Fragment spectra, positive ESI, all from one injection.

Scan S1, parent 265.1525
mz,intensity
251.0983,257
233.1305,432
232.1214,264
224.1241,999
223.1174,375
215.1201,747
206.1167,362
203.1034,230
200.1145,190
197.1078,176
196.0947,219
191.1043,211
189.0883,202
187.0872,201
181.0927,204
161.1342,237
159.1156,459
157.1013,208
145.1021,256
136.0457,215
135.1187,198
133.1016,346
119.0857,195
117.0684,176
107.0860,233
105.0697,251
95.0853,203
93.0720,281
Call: Fragments with one fitting formula: 107.0860 C8H11+, 105.0697 C8H9+, 95.0853 C7H11+. No formula scored well. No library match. Retention 320 s.

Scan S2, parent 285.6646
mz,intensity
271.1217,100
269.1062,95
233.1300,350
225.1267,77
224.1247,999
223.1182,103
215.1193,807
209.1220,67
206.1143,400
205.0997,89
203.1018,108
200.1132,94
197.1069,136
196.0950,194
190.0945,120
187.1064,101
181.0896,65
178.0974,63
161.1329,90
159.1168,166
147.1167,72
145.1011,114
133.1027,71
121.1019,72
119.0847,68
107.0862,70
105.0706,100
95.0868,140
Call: No formula scored well. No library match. Retention 321 s.

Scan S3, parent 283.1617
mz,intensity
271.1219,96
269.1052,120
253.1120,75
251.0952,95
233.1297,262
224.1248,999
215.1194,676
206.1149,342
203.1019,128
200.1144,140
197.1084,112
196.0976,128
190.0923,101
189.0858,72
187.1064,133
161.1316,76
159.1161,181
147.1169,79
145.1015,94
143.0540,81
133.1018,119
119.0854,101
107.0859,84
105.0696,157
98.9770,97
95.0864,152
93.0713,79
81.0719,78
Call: No formula scored well. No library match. Retention 319 s.

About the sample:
Organism: Mus musculus
Mass spectrometer: maXis
Preparation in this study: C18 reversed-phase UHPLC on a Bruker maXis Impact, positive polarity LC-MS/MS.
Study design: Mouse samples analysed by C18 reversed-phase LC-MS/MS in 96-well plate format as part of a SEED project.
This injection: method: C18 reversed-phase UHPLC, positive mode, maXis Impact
Project: SEED - select analysis files
